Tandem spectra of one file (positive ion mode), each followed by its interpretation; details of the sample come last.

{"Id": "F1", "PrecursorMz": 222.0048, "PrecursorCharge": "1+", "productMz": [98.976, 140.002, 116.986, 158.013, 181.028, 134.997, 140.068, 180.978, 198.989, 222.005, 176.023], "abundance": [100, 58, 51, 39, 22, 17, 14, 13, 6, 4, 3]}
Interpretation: Probably not a sample metabolite as such: calcium adduct ion, CaC6H9NO4Na+. Retention time: 577 s. CE 30.

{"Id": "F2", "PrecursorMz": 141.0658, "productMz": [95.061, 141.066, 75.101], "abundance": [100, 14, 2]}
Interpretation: C6H9N2O2+; most likely C6H8N2O2 as [M+H]+. No structure assigned. Retention time: 577 s. CE 30.
Possible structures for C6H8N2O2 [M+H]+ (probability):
- Methylimidazoleacetic acid, Cn1cnc(CC(=O)O)c1 0.11
- something else 0.89
Peak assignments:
- m/z 95.061 C5H7N2+ (CH2O2 lost)
- m/z 141.066 precursor

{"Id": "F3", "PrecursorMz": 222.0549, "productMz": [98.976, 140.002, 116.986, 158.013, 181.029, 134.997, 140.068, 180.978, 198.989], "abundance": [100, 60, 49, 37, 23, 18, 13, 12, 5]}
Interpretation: Probably not a sample metabolite as such: calcium adduct ion, CaC8H12N3O2+. The spectrum may be mixed. Retention time: 577 s. CE 30.

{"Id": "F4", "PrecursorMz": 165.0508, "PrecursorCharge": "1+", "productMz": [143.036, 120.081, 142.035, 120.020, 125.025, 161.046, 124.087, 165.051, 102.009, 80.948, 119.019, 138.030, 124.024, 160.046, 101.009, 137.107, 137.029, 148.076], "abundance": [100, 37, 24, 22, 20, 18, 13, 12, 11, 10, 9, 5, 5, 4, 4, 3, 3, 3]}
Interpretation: Probably not a sample metabolite as such: magnesium adduct ion, MgC6H9N2O2+. A better scan would help confirm this. Retention time: 579 s. CE 30.

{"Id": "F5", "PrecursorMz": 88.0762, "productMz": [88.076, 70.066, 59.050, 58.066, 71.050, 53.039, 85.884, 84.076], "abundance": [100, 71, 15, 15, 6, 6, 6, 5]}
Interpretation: C4H10NO+; most likely C4H9NO as [M+H]+. No structure assigned. Retention time: 579 s. CE 30.
Possible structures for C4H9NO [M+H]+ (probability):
- 3-aminobut-3-en-2-ol, C=C(N)C(C)O 0.12
- 1-aminobut-3-en-1-ol, C=CCC(N)O 0.04
- 2-methylazetidin-2-ol, CC1(O)CCN1 0.04
- something else 0.80
Peak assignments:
- m/z 53.039 C4H5+ (H2O + NH3 lost)
- m/z 58.066 C3H8N+ (CH2O lost)
- m/z 59.050 C3H7O+ (CH3N lost)
- m/z 70.066 C4H8N+ (H2O lost)
- m/z 71.050 C4H7O+ (NH3 lost)
- m/z 88.076 precursor

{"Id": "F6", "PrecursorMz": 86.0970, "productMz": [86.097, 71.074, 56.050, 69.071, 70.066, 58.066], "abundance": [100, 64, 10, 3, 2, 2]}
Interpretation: Ion formula probably C5H12N+. Retention time: 579 s. CE 30.
Possible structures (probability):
- n,n,n-trimethylethenaminium, C=C[N+](C)(C)C as [M]+ 0.17
- diethyl(methanidylidene)azanium, [CH-]=[N+](CC)CC as [M+H]+ 0.07
- N-ethenyl-N-methylethanamine, C=CN(C)CC as [M+H]+ 0.03
- something else 0.73
Peak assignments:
- m/z 56.050 C3H6N+ (C2H6 lost)
- m/z 69.071 C5H9+ (NH3 lost)
- m/z 86.097 precursor

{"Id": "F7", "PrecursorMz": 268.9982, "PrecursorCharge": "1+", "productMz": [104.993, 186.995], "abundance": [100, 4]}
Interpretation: Probably not a sample metabolite as such: salt cluster ion, C6H9O6Na4+. A better scan would help confirm this. Retention time: 580 s. CE 30.

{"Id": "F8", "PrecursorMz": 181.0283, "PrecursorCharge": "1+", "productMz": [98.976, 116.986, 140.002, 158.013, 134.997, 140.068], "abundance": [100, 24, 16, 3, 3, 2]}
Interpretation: Probably not a sample metabolite as such: calcium adduct ion, CaC6H9N2O2+. Retention time: 580 s. CE 30.

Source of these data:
Organism: Mus musculus
Mass spectrometer: Thermo Q Exactive HF-X Orbitrap
Study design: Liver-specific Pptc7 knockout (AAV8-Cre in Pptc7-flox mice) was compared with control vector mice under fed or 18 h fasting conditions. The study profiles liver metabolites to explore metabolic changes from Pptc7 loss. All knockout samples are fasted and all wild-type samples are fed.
Treatment: fasting 18 h
Extract: acetonitrile/methanol/water 4/4/2
Material: Liver
Method: HILIC positive mode
Genotype: hepatic Pptc7 knockout
Title: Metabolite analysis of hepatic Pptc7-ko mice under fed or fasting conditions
